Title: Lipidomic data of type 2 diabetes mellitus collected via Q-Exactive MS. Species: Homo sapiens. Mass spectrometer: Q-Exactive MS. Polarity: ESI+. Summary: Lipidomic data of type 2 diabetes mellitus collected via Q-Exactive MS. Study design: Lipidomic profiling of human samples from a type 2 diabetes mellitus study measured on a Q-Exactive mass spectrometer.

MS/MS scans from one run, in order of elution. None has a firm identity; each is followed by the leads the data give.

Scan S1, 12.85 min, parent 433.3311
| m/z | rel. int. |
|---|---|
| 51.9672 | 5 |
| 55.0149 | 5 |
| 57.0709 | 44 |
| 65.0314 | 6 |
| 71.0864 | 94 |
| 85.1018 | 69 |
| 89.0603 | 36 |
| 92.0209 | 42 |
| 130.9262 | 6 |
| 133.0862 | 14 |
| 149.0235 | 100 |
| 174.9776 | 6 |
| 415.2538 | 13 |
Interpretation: Likely formula C27H44O4 ([M+H]+, ion C27H45O4+). Class: Benzene and substituted derivatives. Confidence 0.88.
Peak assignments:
149.0235 C8H5O3+
85.1018 C6H13+
71.0864 C5H11+
57.0709 C4H9+
Structure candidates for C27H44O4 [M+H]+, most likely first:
CC(C)CCCCCCCOC(=O)c1ccccc1C(=O)OCCCCCCC(C)C: 14%
2-O-decyl 1-O-nonyl benzene-1,2-dicarboxylate, CCCCCCCCCCOC(=O)c1ccccc1C(=O)OCCCCCCCCC: 9%
other: 77%

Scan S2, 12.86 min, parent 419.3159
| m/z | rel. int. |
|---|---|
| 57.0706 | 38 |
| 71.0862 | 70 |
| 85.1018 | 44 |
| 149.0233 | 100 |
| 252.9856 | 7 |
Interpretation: Likely formula C26H42O4 ([M+H]+, ion C26H43O4+). Class: Benzene and substituted derivatives. Confidence 0.99.
Peak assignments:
149.0233 C8H5O3+
85.1018 C6H13+
71.0862 C5H11+
57.0706 C4H9+
Structure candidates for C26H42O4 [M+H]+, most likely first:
Diisononyl phthalate, CC(C)CCCCCCOC(=O)c1ccccc1C(=O)OCCCCCCC(C)C: 30%
Bis(3,5,5-trimethylhexyl) phthalate, CC(CCOC(=O)c1ccccc1C(=O)OCCC(C)CC(C)(C)C)CC(C)(C)C: 5%
bis(2,4-dimethylheptyl) benzene-1,2-dicarboxylate, CCCC(C)CC(C)COC(=O)c1ccccc1C(=O)OCC(C)CC(C)CCC: 3%
other: 62%

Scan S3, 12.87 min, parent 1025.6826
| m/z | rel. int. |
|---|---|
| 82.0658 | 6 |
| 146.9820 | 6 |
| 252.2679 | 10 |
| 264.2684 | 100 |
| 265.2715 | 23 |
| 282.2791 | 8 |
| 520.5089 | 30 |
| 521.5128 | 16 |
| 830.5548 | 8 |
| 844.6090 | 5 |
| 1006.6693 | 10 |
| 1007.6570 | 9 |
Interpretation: Composition C52H98NO18+; not identified further. The selected precursor is its M+1 isotope peak.

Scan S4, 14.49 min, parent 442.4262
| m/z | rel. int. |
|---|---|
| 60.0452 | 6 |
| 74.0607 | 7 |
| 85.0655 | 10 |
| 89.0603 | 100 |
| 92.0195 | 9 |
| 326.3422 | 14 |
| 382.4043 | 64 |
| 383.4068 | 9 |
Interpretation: Likely formula C27H55NO3 ([M+H]+, ion C27H56NO3+). Confidence 0.81.
Peak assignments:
326.3422 C21H44NO+ loss of C6H12O2
85.0655 C5H9O+
74.0607 C3H8NO+
60.0452 C2H6NO+

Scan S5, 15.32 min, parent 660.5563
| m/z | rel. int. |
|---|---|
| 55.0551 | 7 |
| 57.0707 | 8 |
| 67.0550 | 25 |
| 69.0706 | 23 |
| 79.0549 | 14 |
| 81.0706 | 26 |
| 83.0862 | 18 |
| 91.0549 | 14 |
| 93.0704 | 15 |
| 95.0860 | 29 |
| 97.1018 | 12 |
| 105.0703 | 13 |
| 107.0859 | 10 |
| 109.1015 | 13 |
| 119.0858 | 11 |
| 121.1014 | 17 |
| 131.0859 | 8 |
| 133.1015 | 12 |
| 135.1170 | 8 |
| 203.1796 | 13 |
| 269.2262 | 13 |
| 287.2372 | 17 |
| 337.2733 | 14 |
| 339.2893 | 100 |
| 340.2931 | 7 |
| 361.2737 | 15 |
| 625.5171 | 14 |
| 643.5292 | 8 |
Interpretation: Composition C41H74NO5+; not identified further. Class: Glycerolipids. Confidence 1.00.
Peak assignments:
287.2372 C20H31O+
203.1796 C15H23+
135.1170 C10H15+
133.1015 C10H13+
131.0859 C10H11+
121.1014 C9H13+
119.0858 C9H11+
109.1015 C8H13+
107.0859 C8H11+
105.0703 C8H9+
97.1018 C7H13+
95.0860 C7H11+
93.0704 C7H9+
91.0549 C7H7+
83.0862 C6H11+
81.0706 C6H9+
79.0549 C6H7+
69.0706 C5H9+
67.0550 C5H7+
57.0707 C4H9+
55.0551 C4H7+

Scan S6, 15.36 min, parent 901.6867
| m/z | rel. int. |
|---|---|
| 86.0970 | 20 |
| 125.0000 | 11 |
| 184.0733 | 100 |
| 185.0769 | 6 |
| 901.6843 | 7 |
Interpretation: Ion formula probably C54H95NO7P+. The selected precursor is its M+1 isotope peak. Confidence 0.89.

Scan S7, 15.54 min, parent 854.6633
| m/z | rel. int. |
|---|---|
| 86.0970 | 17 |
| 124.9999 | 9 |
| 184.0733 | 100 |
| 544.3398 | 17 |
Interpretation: Ion formula probably C49H93NO8P+. Confidence 0.85.
Peak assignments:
184.0733 C5H15NO4P+
124.9999 C2H6O4P+
86.0970 C5H12N+

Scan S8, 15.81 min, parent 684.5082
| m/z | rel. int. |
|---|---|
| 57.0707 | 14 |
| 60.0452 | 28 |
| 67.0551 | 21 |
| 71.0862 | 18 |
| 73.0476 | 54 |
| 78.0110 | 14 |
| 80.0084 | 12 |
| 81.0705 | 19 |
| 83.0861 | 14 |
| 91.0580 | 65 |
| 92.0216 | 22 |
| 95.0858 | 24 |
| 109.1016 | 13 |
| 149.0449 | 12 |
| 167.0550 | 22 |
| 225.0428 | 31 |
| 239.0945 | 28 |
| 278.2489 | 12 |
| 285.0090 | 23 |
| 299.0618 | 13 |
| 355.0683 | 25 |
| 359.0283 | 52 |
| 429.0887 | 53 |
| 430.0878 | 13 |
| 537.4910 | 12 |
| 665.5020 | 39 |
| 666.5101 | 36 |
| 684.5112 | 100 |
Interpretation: Reads as siloxane background ion. Confidence 0.95.

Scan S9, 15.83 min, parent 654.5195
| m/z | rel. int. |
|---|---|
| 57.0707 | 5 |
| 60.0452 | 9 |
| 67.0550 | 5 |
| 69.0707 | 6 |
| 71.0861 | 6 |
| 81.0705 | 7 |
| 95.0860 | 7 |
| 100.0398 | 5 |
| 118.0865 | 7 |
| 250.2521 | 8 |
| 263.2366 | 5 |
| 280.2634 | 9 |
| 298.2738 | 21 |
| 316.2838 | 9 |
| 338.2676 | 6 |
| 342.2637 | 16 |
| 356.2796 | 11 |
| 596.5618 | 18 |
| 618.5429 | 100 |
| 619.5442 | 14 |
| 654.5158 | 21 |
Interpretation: Low-mass fragments fit 118.0865 C5H12NO2+, 95.0860 C7H11+, 81.0705 C6H9+, 71.0861 C5H11+, 69.0707 C5H9+. No formula scored well. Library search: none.

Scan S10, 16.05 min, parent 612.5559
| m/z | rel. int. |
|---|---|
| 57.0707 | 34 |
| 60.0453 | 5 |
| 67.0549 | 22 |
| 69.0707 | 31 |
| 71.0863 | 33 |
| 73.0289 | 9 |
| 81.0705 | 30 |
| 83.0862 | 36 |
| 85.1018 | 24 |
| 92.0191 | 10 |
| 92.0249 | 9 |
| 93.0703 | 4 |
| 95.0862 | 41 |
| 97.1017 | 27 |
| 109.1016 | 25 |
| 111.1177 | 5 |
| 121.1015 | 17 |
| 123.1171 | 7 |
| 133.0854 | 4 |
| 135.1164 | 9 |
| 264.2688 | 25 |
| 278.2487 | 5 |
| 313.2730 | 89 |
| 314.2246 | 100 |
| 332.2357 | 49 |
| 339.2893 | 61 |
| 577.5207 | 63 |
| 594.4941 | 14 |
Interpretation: Composition C37H74NO5+; not identified further. Class: Glycerolipids. Confidence 1.00.
Peak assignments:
577.5207 C37H69O4+ loss of H2O + NH3
278.2487 C18H32NO+
264.2688 C18H34N+
135.1164 C10H15+
123.1171 C9H15+
121.1015 C9H13+
111.1177 C8H15+
109.1016 C8H13+
97.1017 C7H13+
95.0862 C7H11+
93.0703 C7H9+
85.1018 C6H13+
83.0862 C6H11+
81.0705 C6H9+
73.0289 C3H5O2+
71.0863 C5H11+
69.0707 C5H9+
67.0549 C5H7+
57.0707 C4H9+

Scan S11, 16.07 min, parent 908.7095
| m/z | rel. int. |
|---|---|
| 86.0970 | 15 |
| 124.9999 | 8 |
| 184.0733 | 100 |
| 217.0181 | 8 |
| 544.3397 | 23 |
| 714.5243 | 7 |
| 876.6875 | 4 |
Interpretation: Ion formula probably C53H99NO8P+. Confidence 0.85.
Peak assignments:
876.6875 C52H95NO7P+ loss of CH4O
184.0733 C5H15NO4P+
124.9999 C2H6O4P+
86.0970 C5H12N+

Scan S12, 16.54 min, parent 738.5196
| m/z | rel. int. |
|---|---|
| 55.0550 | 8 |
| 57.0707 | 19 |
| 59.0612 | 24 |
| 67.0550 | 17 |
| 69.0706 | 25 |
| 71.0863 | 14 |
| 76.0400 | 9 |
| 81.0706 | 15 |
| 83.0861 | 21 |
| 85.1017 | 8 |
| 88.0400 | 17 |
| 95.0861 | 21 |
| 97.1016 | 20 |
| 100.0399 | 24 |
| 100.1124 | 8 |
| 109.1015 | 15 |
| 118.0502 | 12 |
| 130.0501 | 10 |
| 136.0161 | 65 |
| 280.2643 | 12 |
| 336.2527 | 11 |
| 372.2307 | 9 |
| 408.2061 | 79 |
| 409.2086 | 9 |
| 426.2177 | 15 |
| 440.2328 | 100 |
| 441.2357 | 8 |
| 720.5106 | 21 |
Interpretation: Precursor loses H2O to 720.5106. Low-mass fragments fit 130.0501 C5H8NO3+, 118.0502 C4H8NO3+, 109.1015 C8H13+, 100.1124 C6H14N+, 100.0399 C4H6NO2+, 97.1016 C7H13+, 95.0861 C7H11+, 88.0400 C3H6NO2+, 85.1017 C6H13+, 83.0861 C6H11+, 81.0706 C6H9+, 76.0400 C2H6NO2+, 69.0706 C5H9+, 67.0550 C5H7+. No formula scored well. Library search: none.

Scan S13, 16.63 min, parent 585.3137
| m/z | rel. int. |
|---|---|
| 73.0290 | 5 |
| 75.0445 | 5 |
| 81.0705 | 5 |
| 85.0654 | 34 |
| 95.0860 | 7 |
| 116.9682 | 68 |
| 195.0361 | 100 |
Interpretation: Low-mass fragments fit 95.0860 C7H11+, 85.0654 C5H9O+. No formula scored well. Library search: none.

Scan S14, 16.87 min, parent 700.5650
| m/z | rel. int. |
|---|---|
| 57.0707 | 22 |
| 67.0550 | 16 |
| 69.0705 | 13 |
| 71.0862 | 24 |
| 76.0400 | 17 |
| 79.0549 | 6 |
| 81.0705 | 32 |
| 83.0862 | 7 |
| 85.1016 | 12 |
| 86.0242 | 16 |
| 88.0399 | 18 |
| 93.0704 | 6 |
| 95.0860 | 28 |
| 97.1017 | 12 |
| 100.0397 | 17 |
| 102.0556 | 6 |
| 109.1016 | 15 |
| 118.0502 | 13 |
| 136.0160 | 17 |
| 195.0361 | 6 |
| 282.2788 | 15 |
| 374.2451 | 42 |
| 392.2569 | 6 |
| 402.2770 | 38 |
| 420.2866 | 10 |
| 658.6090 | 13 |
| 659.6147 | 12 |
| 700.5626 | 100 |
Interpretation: Low-mass fragments fit 118.0502 C4H8NO3+, 109.1016 C8H13+, 102.0556 C4H8NO2+, 100.0397 C4H6NO2+, 97.1017 C7H13+, 95.0860 C7H11+, 93.0704 C7H9+, 88.0399 C3H6NO2+, 86.0242 C3H4NO2+, 85.1016 C6H13+, 83.0862 C6H11+, 81.0705 C6H9+, 79.0549 C6H7+, 76.0400 C2H6NO2+, 71.0862 C5H11+, 69.0705 C5H9+, 67.0550 C5H7+. No formula scored well. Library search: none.

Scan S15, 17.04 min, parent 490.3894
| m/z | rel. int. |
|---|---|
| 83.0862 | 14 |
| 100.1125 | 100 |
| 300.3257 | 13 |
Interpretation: Likely formula C30H51NO4 ([M+H]+, ion C30H52NO4+). Class: Steroids and steroid derivatives. Confidence 0.78.
Peak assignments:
100.1125 C6H14N+
83.0862 C6H11+

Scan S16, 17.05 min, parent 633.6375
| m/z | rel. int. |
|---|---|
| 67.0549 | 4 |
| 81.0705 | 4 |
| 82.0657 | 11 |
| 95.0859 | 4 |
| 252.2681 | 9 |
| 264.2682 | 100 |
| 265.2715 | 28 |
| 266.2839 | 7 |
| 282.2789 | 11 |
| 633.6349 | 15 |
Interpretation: Ion formula probably C42H82NO2+. The selected precursor is its M+1 isotope peak.

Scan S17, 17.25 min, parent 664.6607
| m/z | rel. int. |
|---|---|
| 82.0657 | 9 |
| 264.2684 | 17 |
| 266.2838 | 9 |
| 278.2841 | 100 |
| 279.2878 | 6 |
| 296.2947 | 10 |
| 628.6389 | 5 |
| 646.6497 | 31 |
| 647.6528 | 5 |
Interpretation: Composition C43H86NO3+; not identified further.

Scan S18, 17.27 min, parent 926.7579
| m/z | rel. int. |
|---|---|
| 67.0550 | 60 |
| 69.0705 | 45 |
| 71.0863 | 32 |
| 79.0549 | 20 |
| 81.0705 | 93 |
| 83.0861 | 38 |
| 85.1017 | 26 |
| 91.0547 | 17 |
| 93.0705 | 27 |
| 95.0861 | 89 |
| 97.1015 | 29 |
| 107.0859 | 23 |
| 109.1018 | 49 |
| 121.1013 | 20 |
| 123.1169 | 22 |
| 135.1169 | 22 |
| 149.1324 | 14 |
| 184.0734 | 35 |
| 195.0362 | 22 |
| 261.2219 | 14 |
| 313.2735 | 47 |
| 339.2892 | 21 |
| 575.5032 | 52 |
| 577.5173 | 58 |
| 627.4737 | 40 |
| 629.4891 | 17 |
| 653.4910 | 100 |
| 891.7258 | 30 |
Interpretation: Precursor loses H2O + NH3 to 891.7258. Low-mass fragments fit 135.1169 C10H15+, 123.1169 C9H15+, 121.1013 C9H13+, 109.1018 C8H13+, 107.0859 C8H11+, 97.1015 C7H13+, 95.0861 C7H11+, 93.0705 C7H9+, 91.0547 C7H7+, 85.1017 C6H13+, 83.0861 C6H11+, 81.0705 C6H9+, 79.0549 C6H7+, 71.0863 C5H11+, 69.0705 C5H9+, 67.0550 C5H7+. Possible markers: 91.0547 (benzyl or tropylium). No formula scored well. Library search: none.

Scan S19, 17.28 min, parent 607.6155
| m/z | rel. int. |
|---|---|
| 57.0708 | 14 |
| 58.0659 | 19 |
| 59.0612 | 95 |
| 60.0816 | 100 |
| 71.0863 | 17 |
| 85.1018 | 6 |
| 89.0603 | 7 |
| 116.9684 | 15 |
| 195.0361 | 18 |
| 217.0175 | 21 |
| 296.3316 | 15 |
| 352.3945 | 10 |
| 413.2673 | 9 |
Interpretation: Low-mass fragments fit 89.0603 C4H9O2+, 85.1018 C6H13+. No formula scored well. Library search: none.
